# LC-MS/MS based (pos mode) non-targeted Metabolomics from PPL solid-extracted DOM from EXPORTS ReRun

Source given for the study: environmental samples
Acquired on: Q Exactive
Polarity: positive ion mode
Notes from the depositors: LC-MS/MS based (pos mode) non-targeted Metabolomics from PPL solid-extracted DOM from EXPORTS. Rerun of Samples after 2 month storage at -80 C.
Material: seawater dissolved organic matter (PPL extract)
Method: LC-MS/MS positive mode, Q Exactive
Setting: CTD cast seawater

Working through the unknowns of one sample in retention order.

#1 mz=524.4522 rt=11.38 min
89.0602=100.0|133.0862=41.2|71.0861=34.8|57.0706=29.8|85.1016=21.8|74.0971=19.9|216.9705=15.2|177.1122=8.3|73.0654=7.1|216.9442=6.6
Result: [M+NH4]+ of C28H58O7; a weak lead is CCCCCCCCCCCCCCCCOCCOCCOCCOCCOCCOCCO or something close to it. Class: Organooxygen compounds. Confidence 0.67.
Peaks: 57.0706: C4H9+; 71.0861: C5H11+; 73.0654: C4H9O+; 85.1016: C6H13+
Chance of each structure for C28H58O7 [M+NH4]+: CCCCCCCCCCCCCCCCOCCOCCOCCOCCOCCOCCO (67%); not listed (33%)

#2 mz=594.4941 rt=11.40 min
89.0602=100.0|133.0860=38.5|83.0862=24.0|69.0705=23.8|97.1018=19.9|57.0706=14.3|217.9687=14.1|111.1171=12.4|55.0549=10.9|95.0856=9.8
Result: [M+NH4]+ of C32H64O8; a weak lead is CCCCCCCCC=CCCCCCCCCOCCOCCOCCOCCOCCOCCOCCO or something close to it. Class: Organooxygen compounds. Confidence 0.61.
Peaks: 55.0549: C4H7+; 57.0706: C4H9+; 69.0705: C5H9+; 83.0862: C6H11+; 95.0856: C7H11+; 97.1018: C7H13+; 111.1171: C8H15+
Chance of each structure for C32H64O8 [M+NH4]+: CCCCCCCCC=CCCCCCCCCOCCOCCOCCOCCOCCOCCOCCO (61%); not listed (39%)

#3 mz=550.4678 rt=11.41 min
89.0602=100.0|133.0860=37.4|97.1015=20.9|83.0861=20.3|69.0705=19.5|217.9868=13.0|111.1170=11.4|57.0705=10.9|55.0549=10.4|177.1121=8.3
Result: [M+NH4]+ of C30H60O7; a weak lead is CCCCCCCCC=CCCCCCCCCOCCOCCOCCOCCOCCOCCO or something close to it. Class: Organooxygen compounds. Confidence 0.63.
Peaks: 55.0549: C4H7+; 57.0705: C4H9+; 69.0705: C5H9+; 83.0861: C6H11+; 97.1015: C7H13+; 111.1170: C8H15+
Chance of each structure for C30H60O7 [M+NH4]+: CCCCCCCCC=CCCCCCCCCOCCOCCOCCOCCOCCOCCO (63%); not listed (37%)

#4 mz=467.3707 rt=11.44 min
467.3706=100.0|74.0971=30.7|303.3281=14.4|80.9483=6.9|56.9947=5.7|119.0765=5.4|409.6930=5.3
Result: Composition C26H52NaO5+; not identified further. This ion alone may not settle the call.

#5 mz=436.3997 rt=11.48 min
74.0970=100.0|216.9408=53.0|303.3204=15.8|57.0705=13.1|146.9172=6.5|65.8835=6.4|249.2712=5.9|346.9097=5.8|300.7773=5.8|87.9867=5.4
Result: Composition C24H54NO5+; not identified further. Class: Organooxygen compounds. This scan alone may not settle the call. Confidence 0.97.
Peaks: 57.0705: C4H9+

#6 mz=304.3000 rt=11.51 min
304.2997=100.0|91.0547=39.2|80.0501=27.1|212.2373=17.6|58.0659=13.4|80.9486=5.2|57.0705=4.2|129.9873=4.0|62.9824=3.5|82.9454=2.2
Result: Likely Benzododecinium, CCCCCCCCCCCC[N+](C)(C)Cc1ccccc1 or a close isomer (C21H38N, [M]+). Confidence 0.71.
Peaks: 57.0705: C4H9+; 58.0659: C3H8N+; 80.0501: C5H6N+; 91.0547: C7H7+; 212.2373: C14H30N+ (loss of C7H8); 304.2997: C21H38N+ precursor
Chance of each structure for C21H38N [M]+: Benzododecinium, CCCCCCCCCCCC[N+](C)(C)Cc1ccccc1 (71%); Cetylpyridinium, CCCCCCCCCCCCCCCC[n+]1ccccc1 (6%); not listed (23%)

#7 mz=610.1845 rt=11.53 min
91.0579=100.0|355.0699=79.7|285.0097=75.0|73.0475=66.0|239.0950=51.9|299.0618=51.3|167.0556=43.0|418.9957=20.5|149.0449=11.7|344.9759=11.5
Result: Reads as siloxane background ion. Confidence 0.95.

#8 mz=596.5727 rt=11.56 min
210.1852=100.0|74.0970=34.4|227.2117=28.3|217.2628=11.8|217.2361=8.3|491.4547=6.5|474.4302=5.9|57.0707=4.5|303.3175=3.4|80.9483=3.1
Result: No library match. Tentative formulas, best first: C36H74N3O3+, score 0.10. Small ions: 74.0970 C4H12N+.

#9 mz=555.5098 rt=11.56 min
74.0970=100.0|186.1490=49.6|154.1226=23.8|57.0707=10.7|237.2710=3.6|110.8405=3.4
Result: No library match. Tentative formulas, best first: C33H67N2O4+, score 0.67. The first would be C33H66N2O4 as [M+H]+. If C33H67N2O4+: main product ions: 186.1490 C10H20NO2+, 154.1226 C9H16NO+, 74.0970 C4H12N+, 57.0707 C4H9+.

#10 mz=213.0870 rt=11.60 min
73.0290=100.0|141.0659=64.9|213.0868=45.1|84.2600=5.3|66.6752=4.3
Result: Ion C9H13N2O4+, likely [M+H]+ of C9H12N2O4; structure open. Confidence 0.84.
Peaks: 73.0290: C3H5O2+ (loss of C6H8N2O2); 141.0659: C6H9N2O2+ (loss of C3H4O2); 213.0868: C9H13N2O4+ precursor
Chance of each structure for C9H12N2O4 [M+H]+: 3-[3-(2-carboxyethyl)imidazol-3-ium-1-yl]propanoic acid, O=C([O-])CC[n+]1ccn(CCC(=O)O)c1 (15%); not listed (85%)

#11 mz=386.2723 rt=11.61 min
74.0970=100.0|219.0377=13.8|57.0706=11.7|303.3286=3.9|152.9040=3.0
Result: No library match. Tentative formulas, best first: C21H40NO3S+, score 0.35. Small ions: 74.0970 C4H12N+.

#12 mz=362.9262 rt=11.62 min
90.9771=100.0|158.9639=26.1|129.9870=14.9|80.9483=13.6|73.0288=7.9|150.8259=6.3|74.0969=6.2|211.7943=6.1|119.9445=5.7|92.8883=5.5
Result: Reads as inorganic or metal-containing ion. Confidence 0.80.

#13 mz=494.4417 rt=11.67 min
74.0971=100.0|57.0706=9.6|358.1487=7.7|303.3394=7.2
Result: Ion formula probably C27H60NO6+. This ion alone may not settle the call. Confidence 0.69.
Peaks: 57.0706: C4H9+; 74.0971: C4H12N+

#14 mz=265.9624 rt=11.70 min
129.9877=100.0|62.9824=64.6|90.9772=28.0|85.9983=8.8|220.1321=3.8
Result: Reads as inorganic or metal-containing ion. Confidence 0.80.

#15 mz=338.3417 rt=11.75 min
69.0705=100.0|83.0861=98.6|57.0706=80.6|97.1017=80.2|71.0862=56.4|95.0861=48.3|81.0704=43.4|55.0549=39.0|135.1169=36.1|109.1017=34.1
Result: Ion C22H44NO+, likely [M+H]+ of C22H43NO; structure open. Confidence 0.93.
Peaks: 55.0549: C4H7+; 57.0706: C4H9+; 69.0705: C5H9+; 71.0862: C5H11+; 81.0704: C6H9+; 83.0861: C6H11+; 95.0861: C7H11+; 97.1017: C7H13+; 109.1017: C8H13+; 135.1169: C10H15+

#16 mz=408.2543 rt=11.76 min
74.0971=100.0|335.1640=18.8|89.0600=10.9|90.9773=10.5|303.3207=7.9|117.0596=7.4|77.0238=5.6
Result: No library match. Tentative formulas, best first: C26H34NO3+, score 0.18. Small ions: 89.0600 C4H9O2+, 77.0238 C2H5O3+, 74.0971 C4H12N+.

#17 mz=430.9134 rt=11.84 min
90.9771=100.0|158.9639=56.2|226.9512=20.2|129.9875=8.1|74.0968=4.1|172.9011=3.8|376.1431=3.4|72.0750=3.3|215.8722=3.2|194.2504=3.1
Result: Probably not a sample metabolite as such: salt cluster ion, C6H6O12Na7+. Confidence 0.84.

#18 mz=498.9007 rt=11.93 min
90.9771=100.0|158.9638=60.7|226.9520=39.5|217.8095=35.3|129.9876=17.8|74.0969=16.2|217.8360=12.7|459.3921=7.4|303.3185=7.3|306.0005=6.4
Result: Probably not a sample metabolite as such: salt cluster ion, C7H3O10F6Na6+. Confidence 0.96.

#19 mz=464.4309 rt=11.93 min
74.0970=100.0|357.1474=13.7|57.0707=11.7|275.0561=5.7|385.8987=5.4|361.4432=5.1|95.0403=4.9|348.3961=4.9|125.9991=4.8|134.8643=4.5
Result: Composition C26H58NO5+; not identified further. Class: Organooxygen compounds. This scan alone may not settle the call. Confidence 0.97.
Peaks: 57.0707: C4H9+

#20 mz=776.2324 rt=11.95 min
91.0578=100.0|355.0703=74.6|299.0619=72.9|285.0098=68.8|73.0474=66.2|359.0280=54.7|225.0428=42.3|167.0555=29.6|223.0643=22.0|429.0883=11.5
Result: Reads as siloxane background ion. Confidence 0.95.

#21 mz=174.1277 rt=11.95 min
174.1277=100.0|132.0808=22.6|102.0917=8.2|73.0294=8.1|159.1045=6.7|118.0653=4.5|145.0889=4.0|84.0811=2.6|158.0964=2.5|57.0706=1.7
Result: Likely 2,2,4-Trimethyl-1,2-dihydroquinoline, CC1=CC(C)(C)Nc2ccccc21 (C12H15N, [M+H]+). Confidence 0.76.
Peaks: 57.0706: C4H9+ (loss of C8H7N); 84.0811: C5H10N+ (loss of C7H6); 118.0653: C8H8N+ (loss of C4H8); 132.0808: C9H10N+ (loss of C3H6); 145.0889: C10H11N+•; 158.0964: C11H12N+ (loss of CH4); 159.1045: C11H13N+•; 174.1277: C12H16N+ precursor
Chance of each structure for C12H15N [M+H]+: 2,2,4-Trimethyl-1,2-dihydroquinoline, CC1=CC(C)(C)Nc2ccccc21 (76%); not listed (24%)

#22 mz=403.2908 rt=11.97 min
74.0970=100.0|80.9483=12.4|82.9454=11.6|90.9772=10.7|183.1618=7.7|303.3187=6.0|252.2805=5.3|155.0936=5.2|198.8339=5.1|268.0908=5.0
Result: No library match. Formula: undetermined. Small ions: 155.0936 C6H11N4O+, 74.0970 C4H12N+.

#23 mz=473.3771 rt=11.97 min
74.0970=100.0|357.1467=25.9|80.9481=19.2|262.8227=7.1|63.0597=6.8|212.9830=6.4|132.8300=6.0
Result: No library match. Tentative formulas, best first: C26H53N2O3S+, score 0.11. Small ions: 74.0970 C4H12N+.

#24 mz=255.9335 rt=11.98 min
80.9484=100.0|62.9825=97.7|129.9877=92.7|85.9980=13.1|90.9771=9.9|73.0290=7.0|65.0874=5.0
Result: Reads as inorganic or metal-containing ion. Confidence 0.80.

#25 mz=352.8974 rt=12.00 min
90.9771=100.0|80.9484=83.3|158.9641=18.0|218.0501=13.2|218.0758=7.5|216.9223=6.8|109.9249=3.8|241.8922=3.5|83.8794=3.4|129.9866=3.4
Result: Reads as inorganic or metal-containing ion. Confidence 0.80.

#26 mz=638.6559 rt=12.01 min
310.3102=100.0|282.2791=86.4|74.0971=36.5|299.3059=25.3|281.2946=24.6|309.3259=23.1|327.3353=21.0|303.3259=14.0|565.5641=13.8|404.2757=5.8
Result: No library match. Formula: undetermined. Small ions: 74.0971 C4H12N+.

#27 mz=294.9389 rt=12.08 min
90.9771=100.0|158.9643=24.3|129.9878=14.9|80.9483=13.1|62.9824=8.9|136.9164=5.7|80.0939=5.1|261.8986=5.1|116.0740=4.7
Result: Reads as inorganic or metal-containing ion. Confidence 0.80.

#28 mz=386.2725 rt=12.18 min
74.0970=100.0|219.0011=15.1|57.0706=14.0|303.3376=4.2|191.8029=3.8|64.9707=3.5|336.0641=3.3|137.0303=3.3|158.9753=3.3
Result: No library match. Tentative formulas, best first: C21H40NO3S+, score 0.30. Small ions: 74.0970 C4H12N+.

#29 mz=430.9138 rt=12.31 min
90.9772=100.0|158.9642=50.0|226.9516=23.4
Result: Probably not a sample metabolite as such: salt cluster ion, C6H6O12Na7+. Confidence 0.84.

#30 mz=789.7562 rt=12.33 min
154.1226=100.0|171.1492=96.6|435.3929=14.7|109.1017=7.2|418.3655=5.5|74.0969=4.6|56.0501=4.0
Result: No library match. Formula: undetermined. Small ions: 171.1492 C9H19N2O+, 154.1226 C9H16NO+, 109.1017 C8H13+.

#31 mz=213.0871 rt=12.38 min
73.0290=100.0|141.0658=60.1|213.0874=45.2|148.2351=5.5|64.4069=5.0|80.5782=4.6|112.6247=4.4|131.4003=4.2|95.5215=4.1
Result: Ion C9H13N2O4+, likely [M+H]+ of C9H12N2O4; structure open. Confidence 0.84.
Peaks: 73.0290: C3H5O2+ (loss of C6H8N2O2); 141.0658: C6H9N2O2+ (loss of C3H4O2); 213.0874: C9H13N2O4+ precursor
Chance of each structure for C9H12N2O4 [M+H]+: 3-[3-(2-carboxyethyl)imidazol-3-ium-1-yl]propanoic acid, O=C([O-])CC[n+]1ccn(CCC(=O)O)c1 (15%); not listed (85%)

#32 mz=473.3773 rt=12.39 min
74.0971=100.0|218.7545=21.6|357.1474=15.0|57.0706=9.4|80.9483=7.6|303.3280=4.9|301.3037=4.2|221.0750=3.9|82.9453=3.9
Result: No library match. Tentative formulas, best first: C26H53N2O3S+, score 0.13. Small ions: 74.0971 C4H12N+.

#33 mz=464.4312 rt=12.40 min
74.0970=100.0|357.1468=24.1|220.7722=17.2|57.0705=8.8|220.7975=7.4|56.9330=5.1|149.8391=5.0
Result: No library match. Formula: undetermined. Small ions: 74.0970 C4H12N+, 57.0705 C4H9+.

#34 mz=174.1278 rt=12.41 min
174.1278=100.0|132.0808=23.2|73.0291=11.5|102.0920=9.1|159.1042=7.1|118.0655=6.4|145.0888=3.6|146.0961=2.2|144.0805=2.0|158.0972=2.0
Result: Likely 2,2,4-Trimethyl-1,2-dihydroquinoline, CC1=CC(C)(C)Nc2ccccc21 (C12H15N, [M+H]+). Class: Quinolines and derivatives. Confidence 0.76.
Peaks: 118.0655: C8H8N+ (loss of C4H8); 132.0808: C9H10N+ (loss of C3H6); 144.0805: C10H10N+ (loss of C2H6); 145.0888: C10H11N+•; 146.0961: C10H12N+ (loss of C2H4); 158.0972: C11H12N+ (loss of CH4); 159.1042: C11H13N+•; 174.1278: C12H16N+ precursor
Chance of each structure for C12H15N [M+H]+: 2,2,4-Trimethyl-1,2-dihydroquinoline, CC1=CC(C)(C)Nc2ccccc21 (76%); not listed (24%)
